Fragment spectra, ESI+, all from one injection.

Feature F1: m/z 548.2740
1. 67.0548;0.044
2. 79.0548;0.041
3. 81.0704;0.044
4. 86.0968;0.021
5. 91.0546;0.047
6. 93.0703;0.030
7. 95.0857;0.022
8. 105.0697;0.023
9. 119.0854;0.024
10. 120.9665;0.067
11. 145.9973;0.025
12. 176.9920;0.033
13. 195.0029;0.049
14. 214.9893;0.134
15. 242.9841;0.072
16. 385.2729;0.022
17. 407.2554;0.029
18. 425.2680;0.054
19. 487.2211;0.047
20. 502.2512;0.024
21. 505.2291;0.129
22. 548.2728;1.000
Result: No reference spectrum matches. No formula scored well. Low-mass fragments fit 105.0697 C8H9+, 95.0857 C7H11+, 93.0703 C7H9+, 91.0546 C7H7+, 86.0968 C5H12N+, 81.0704 C6H9+, 79.0548 C6H7+, 67.0548 C5H7+. RT 10.1 min.

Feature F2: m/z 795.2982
1. 172.0968;0.054 C8H14NO3+
2. 210.0368;0.093 C5H12N3O2S2+
3. 221.1071;0.281
4. 247.1227;0.058 C9H19N4O2S+
5. 253.0790;0.721 C7H17N4O2S2+
6. 279.0947;0.145 C9H19N4O2S2+
7. 398.1525;1.000
Result: [2M+H]+ of C21H23N3O3S; best candidate, uncertain: O=C(O)COCCN1CCN(C2=Nc3ccccc3Sc3ccccc32)CC1. This ion alone may not settle the call. RT 5.6 min.

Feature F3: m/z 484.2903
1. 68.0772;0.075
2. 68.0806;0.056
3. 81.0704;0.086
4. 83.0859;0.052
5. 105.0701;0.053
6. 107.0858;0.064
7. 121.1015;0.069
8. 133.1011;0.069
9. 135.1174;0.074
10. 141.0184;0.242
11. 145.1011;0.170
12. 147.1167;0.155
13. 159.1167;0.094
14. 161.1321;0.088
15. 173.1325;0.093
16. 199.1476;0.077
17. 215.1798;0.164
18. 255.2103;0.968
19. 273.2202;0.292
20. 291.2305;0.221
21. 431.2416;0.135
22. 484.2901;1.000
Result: Ion formula C25H42NO8+; adduct and structure open. RT 6.8 min.

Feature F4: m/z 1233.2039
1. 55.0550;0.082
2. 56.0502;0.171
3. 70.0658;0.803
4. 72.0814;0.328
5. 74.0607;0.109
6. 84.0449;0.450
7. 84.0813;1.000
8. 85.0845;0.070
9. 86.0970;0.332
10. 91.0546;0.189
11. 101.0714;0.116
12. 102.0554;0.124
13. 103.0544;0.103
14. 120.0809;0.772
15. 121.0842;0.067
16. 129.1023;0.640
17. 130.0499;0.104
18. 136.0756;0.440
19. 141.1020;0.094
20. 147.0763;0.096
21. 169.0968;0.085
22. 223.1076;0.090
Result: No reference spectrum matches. No formula scored well. Low-mass fragments fit 136.0756 C8H10NO+, 130.0499 C5H8NO3+, 129.1023 C6H13N2O+, 120.0809 C8H10N+, 103.0544 C8H7+, 102.0554 C4H8NO2+, 101.0714 C4H9N2O+, 91.0546 C7H7+, 86.0970 C5H12N+, 84.0813 C5H10N+, 84.0449 C4H6NO+, 74.0607 C3H8NO+, 72.0814 C4H10N+, 70.0658 C4H8N+. RT 9.0 min.

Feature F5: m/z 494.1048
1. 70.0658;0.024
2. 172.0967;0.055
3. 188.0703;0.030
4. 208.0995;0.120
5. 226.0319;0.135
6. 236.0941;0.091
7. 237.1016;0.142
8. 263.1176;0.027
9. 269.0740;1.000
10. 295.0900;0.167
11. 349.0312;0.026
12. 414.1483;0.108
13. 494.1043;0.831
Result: C21H24N3O7S2+; most likely C21H23N3O7S2 as [M+H]+. No structure assigned. RT 5.1 min.

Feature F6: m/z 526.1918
1. 53.0393;0.031
2. 79.0547;0.039
3. 81.0339;0.021
4. 84.0812;0.113
5. 91.0547;0.093 C7H7+
6. 93.0703;0.526 C7H9+
7. 95.0496;0.080 C6H7O+
8. 95.0860;0.027
9. 102.0916;0.212
10. 103.0543;0.025
11. 107.0493;0.038
12. 113.0234;0.022
13. 121.0648;0.442 C8H9O+
14. 123.0442;0.055 C7H7O2+
15. 131.0491;0.096 C9H7O+
16. 139.0753;0.037
17. 149.0596;0.937 C9H9O2+
18. 167.0701;0.918 C9H11O3+
19. 259.0963;0.021
20. 297.1112;0.037
21. 343.1016;1.000
22. 350.2321;0.203
Result: Ion formula C24H32NO12+; adduct and structure open. RT 5.8 min.

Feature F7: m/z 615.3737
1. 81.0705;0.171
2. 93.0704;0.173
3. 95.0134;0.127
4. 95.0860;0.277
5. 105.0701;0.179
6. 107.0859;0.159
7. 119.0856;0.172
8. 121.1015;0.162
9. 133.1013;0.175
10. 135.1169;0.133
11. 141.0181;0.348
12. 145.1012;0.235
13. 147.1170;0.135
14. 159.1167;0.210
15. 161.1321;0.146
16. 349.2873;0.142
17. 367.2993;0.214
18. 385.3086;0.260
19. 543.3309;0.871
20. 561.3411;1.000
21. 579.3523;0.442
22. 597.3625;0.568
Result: C32H55O11+; most likely C32H54O11 as [M+H]+. No structure assigned. RT 5.8 min.

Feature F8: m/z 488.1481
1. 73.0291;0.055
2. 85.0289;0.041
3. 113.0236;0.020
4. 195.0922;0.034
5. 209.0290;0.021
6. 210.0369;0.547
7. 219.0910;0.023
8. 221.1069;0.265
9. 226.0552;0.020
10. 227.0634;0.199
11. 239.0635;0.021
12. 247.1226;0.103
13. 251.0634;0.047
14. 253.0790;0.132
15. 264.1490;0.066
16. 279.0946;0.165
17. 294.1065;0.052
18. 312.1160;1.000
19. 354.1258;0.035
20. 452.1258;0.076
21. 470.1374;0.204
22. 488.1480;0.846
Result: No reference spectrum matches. Ranked ion formulas (unconfirmed): C20H24F2N3O9+ (score 0.11, explains 96%). Low-mass fragments fit 73.0291 C3H5O2+. RT 5.6 min.

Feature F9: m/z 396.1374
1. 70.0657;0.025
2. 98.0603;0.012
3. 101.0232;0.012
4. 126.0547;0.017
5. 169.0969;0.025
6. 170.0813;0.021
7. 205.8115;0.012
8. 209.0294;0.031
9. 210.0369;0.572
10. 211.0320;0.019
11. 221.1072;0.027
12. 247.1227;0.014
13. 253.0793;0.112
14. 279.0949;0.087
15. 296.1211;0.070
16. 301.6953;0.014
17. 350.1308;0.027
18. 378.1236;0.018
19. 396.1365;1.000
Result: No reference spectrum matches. Ranked ion formulas (unconfirmed): C18H23FN3O4S+ (score 0.14, explains 77%). RT 5.5 min.

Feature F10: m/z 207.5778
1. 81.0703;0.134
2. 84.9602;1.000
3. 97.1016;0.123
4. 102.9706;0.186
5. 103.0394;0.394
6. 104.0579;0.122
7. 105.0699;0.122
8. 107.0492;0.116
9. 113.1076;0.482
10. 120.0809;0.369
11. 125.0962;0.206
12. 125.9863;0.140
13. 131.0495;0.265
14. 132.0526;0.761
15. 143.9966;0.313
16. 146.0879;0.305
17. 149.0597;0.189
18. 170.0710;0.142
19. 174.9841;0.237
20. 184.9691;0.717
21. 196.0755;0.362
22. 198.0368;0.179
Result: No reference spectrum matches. No formula scored well. RT 5.8 min.

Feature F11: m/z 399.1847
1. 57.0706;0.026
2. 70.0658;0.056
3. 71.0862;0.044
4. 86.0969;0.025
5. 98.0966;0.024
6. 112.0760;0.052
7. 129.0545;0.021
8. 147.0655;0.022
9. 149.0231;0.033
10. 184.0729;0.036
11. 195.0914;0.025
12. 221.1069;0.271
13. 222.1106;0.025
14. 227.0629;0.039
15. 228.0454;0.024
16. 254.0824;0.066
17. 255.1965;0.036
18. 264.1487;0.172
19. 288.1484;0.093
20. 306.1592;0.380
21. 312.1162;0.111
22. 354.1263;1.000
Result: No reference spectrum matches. No formula scored well. Low-mass fragments fit 112.0760 C6H10NO+, 70.0658 C4H8N+. RT 6.1 min.

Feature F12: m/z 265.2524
1. 55.0550;0.285 C4H7+
2. 57.0706;0.231 C4H9+
3. 67.0548;0.242 C5H7+
4. 69.0705;0.454 C5H9+
5. 71.0862;0.107 C5H11+
6. 79.0548;0.110 C6H7+
7. 81.0705;0.312 C6H9+
8. 83.0861;0.287 C6H11+
9. 93.0701;0.210 C7H9+
10. 95.0860;0.346 C7H11+
11. 97.0651;0.088 C6H9O+
12. 97.1016;0.258 C7H13+
13. 107.0859;0.148 C8H11+
14. 109.1017;0.220 C8H13+
15. 111.1171;0.114 C8H15+
16. 121.1015;0.237 C9H13+
17. 123.1168;0.130 C9H15+
18. 135.1167;0.212 C10H15+
19. 149.1326;0.213 C11H17+
20. 163.1483;0.114 C12H19+
21. 247.2413;0.459
22. 265.2520;1.000 C18H33O+ (precursor)
Result: Ion formula C18H33O+; adduct and structure open. RT 4.1 min.

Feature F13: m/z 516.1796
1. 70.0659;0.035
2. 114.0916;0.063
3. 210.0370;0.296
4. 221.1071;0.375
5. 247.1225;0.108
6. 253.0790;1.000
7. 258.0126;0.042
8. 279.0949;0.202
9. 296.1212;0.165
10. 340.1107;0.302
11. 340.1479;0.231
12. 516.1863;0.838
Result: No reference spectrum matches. No formula scored well. Losses from the precursor: C6H8O6 to 340.1479. Low-mass fragments fit 114.0916 C6H12NO+. RT 5.4 min.

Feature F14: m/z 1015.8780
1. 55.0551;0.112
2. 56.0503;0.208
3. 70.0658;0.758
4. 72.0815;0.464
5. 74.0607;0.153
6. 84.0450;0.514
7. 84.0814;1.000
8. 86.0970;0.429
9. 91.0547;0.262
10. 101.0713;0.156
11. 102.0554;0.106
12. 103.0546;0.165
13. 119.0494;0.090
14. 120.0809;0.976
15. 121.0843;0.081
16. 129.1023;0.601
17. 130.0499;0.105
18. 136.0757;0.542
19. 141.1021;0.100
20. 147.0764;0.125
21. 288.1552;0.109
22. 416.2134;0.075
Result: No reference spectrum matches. No formula scored well. Low-mass fragments fit 147.0764 C5H11N2O3+, 136.0757 C8H10NO+, 130.0499 C5H8NO3+, 129.1023 C6H13N2O+, 120.0809 C8H10N+, 103.0546 C8H7+, 102.0554 C4H8NO2+, 101.0713 C4H9N2O+, 91.0547 C7H7+, 86.0970 C5H12N+, 84.0814 C5H10N+, 84.0450 C4H6NO+, 74.0607 C3H8NO+, 72.0815 C4H10N+, 70.0658 C4H8N+. RT 8.0 min.

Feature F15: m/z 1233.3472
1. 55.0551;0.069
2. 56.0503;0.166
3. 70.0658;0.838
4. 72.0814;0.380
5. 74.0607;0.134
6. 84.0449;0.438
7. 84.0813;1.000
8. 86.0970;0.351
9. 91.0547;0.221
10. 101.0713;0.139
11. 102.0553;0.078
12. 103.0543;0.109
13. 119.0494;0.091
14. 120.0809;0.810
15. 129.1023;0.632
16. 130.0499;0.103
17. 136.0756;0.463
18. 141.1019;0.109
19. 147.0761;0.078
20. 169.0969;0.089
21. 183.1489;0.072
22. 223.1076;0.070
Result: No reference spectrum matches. No formula scored well. Low-mass fragments fit 130.0499 C5H8NO3+, 129.1023 C6H13N2O+, 120.0809 C8H10N+, 103.0543 C8H7+, 102.0553 C4H8NO2+, 101.0713 C4H9N2O+, 91.0547 C7H7+, 86.0970 C5H12N+, 84.0813 C5H10N+, 84.0449 C4H6NO+, 74.0607 C3H8NO+, 72.0814 C4H10N+, 70.0658 C4H8N+. RT 8.8 min.

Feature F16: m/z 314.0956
1. 72.0451;0.311 C3H6NO+
2. 117.0574;0.054 C8H7N+•
3. 175.0322;0.134 C9H7N2S+
4. 177.0481;0.101 C9H9N2S+
5. 193.0432;0.325 C9H9N2OS+
6. 194.0509;0.117 C9H10N2OS+•
7. 195.0917;0.113 C13H11N2+
8. 198.0370;0.027 C12H8NS+
9. 209.0450;0.033
10. 220.0864;0.059
11. 221.1073;0.223 C15H13N2+
12. 226.0311;0.046
13. 243.0573;0.074
14. 248.1179;0.452
15. 253.0789;0.034
16. 256.0152;0.121
17. 266.1283;0.143
18. 268.0144;0.142
19. 286.1003;0.146
20. 296.0101;0.036
21. 296.0865;0.070 C16H14N3OS+
22. 314.0950;1.000 C16H16N3O2S+ (precursor)
Result: Ion formula probably C16H16N3O2S+. RT 5.2 min.

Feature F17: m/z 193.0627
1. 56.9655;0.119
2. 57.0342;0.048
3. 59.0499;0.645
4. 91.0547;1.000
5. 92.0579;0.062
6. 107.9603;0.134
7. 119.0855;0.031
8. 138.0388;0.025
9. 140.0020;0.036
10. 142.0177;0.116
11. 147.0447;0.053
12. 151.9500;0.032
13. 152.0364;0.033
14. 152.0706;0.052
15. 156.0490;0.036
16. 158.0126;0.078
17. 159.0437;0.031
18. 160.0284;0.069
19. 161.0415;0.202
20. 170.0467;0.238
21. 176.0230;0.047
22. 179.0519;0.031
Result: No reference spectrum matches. No formula scored well. Low-mass fragments fit 91.0547 C7H7+. RT 5.3 min.

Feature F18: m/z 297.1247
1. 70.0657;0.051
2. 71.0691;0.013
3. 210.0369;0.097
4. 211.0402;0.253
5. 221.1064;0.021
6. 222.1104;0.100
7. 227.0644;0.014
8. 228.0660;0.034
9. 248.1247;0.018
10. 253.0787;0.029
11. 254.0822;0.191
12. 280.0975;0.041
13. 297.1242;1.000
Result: Ion formula C17H18N3S+; adduct and structure open. The selected precursor is its M+1 isotope peak. RT 5.5 min.

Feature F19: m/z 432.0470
1. 89.0602;0.080 C4H9O2+
2. 133.0858;0.024
3. 223.0863;0.050
4. 237.1014;0.026
5. 256.0148;1.000 C8H12Cl2NO4+
6. 298.0255;0.081
7. 415.2527;0.081
8. 432.0467;0.557 C15H16Cl2N5O6+ (precursor)
Result: Ion formula probably C15H16Cl2N5O6+. RT 5.2 min.
Ranked candidates for C15H15Cl2N5O6 [M+H]+: Nc1nnc(-c2cccc(Cl)c2Cl)c(NC2OC(C(=O)O)C(O)C(O)C2O)n1 42%; Nc1nc(NC2OC(C(=O)O)C(O)C(O)C2O)nnc1-c1cccc(Cl)c1Cl 4%; none of these 54%

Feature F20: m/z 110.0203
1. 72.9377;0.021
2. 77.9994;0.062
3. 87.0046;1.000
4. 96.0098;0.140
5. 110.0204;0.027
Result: Likely magnesium adduct ion: MgC2H4N3O+. RT 10.2 min.

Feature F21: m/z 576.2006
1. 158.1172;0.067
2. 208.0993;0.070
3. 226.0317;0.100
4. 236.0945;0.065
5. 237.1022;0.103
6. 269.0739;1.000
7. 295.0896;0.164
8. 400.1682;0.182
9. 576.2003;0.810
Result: C27H34N3O9S+; most likely C27H33N3O9S as [M+H]+. No structure assigned. RT 4.8 min.

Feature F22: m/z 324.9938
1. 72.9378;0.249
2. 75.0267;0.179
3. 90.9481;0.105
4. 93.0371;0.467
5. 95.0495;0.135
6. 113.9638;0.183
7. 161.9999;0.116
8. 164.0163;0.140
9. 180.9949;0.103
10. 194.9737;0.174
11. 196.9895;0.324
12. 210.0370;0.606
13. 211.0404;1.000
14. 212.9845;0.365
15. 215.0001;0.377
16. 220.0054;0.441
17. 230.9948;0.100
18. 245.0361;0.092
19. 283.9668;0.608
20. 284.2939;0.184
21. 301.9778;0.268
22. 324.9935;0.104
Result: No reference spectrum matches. No formula scored well. Low-mass fragments fit 95.0495 C6H7O+. RT 5.7 min.

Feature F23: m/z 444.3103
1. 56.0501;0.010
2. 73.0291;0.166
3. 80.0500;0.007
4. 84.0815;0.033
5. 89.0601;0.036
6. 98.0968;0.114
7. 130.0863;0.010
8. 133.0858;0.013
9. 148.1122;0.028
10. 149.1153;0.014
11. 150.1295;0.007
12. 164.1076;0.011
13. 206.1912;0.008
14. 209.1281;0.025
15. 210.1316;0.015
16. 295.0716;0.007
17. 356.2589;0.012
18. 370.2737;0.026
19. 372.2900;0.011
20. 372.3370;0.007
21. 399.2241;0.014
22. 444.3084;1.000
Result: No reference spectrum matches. Ranked ion formulas (unconfirmed): C27H42NO4+ (score 0.87, explains 71%). If C27H42NO4+: fragments: 372.2900 C24H38NO2+, 356.2589 C23H34NO2+, 206.1912 C14H24N+, 164.1076 C10H14NO+, 148.1122 C10H14N+, 130.0863 C6H12NO2+, 98.0968 C6H12N+, 84.0815 C5H10N+, 80.0500 C5H6N+, 73.0291 C3H5O2+, 56.0501 C3H6N+. RT 5.6 min.

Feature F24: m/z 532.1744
1. 114.0915;0.044 C6H12NO+
2. 221.1071;1.000 C15H13N2+
3. 247.1227;0.142
4. 269.0738;0.068
5. 308.1752;0.206
6. 356.1421;0.090
7. 484.2065;0.022
8. 532.1743;0.768 C25H30N3O8S+ (precursor)
Result: C25H30N3O8S+; most likely C25H29N3O8S as [M+H]+. No structure assigned. RT 5.3 min.
Ranked candidates for C25H29N3O8S [M+H]+: O=C(O)C1OC(OCCN2CCN(C3=Nc4ccccc4[S+]([O-])c4ccccc43)CC2)C(O)C(O)C1O (in silico) 13%; none of these 87%

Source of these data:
Organism or sample type: Homo sapiens
Study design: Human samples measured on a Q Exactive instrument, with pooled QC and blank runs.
Method: Q Exactive
Project: data grenoble-08-06-2020-blabla
Accession: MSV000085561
